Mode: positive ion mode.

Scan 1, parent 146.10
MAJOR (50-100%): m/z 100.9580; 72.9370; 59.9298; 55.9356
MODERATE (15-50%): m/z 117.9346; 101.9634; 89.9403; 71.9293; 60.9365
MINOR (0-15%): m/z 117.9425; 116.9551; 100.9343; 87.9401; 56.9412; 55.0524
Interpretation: Reads as inorganic or metal-containing ion. (p = 0.80). RT 2.7 min.

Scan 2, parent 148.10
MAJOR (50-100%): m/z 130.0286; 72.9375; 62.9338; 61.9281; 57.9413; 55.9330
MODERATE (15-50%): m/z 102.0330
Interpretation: Reads as inorganic or metal-containing ion. A better scan would help confirm this. (p = 0.78). RT 2.7 min.

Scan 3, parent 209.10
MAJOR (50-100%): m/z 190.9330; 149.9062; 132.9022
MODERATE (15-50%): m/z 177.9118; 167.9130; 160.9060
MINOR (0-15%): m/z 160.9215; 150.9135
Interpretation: Reads as inorganic or metal-containing ion. (p = 0.80). RT 2.8 min.

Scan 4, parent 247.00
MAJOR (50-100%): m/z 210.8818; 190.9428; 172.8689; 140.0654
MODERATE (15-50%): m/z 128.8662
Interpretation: Reads as inorganic or metal-containing ion. A better scan would help confirm this. (p = 0.78). RT 2.8 min.

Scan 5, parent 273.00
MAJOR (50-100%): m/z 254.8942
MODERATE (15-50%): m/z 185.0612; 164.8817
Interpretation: Reads as inorganic or metal-containing ion. A better scan would help confirm this. (p = 0.78). RT 2.8 min.

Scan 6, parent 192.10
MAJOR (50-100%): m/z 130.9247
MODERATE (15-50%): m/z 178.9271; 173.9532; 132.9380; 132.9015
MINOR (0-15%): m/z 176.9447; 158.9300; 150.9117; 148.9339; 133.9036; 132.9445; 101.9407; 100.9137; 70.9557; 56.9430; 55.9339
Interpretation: Reads as inorganic or metal-containing ion. (p = 0.80) The spectrum may be mixed. RT 2.7 min.

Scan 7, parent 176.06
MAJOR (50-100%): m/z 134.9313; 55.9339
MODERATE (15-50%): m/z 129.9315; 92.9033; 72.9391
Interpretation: Reads as inorganic or metal-containing ion. A better scan would help confirm this. (p = 0.78). RT 2.8 min.

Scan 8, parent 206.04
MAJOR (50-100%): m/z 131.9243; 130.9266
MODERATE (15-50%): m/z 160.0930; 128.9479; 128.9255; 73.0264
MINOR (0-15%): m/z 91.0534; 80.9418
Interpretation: Reads as inorganic or metal-containing ion. A better scan would help confirm this. (p = 0.78). RT 2.7 min.

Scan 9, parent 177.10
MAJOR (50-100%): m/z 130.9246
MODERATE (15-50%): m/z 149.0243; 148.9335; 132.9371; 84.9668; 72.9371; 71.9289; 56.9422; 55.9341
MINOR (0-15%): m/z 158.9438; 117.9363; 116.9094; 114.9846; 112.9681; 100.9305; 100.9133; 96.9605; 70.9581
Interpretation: Reads as inorganic or metal-containing ion. (p = 0.80). RT 2.7 min.

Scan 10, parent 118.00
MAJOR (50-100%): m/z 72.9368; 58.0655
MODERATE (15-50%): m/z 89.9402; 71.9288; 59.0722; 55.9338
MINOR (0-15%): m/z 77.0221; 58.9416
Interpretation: Reads as inorganic or metal-containing ion. (p = 0.80). RT 2.7 min.

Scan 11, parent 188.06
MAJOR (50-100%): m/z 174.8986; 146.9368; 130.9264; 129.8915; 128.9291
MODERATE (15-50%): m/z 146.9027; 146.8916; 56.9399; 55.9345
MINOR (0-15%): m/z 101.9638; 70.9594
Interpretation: Reads as inorganic or metal-containing ion. A better scan would help confirm this. (p = 0.78). RT 2.8 min.

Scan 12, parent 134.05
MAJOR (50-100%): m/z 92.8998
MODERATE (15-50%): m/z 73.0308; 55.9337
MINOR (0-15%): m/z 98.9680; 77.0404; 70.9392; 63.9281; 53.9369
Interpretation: Reads as inorganic or metal-containing ion. A better scan would help confirm this. (p = 0.78). RT 2.7 min.

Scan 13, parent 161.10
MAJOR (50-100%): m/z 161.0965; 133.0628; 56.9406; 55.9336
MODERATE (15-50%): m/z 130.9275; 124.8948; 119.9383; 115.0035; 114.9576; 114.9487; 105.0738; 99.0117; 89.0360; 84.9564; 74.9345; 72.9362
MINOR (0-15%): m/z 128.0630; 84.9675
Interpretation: Reads as inorganic or metal-containing ion. A better scan would help confirm this. (p = 0.78). RT 2.7 min.

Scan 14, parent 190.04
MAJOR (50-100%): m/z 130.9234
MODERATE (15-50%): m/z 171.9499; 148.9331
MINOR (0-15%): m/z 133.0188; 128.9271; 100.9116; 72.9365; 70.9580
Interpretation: Reads as inorganic or metal-containing ion. (p = 0.80). RT 2.7 min.

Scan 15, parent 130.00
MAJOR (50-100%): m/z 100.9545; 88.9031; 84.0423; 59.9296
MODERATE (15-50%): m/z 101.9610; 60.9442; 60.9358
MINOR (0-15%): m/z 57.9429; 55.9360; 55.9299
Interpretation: Reads as inorganic or metal-containing ion. (p = 0.80). RT 2.8 min.

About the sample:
Instrument: ABI Sciex 5600 TripleTOF
Run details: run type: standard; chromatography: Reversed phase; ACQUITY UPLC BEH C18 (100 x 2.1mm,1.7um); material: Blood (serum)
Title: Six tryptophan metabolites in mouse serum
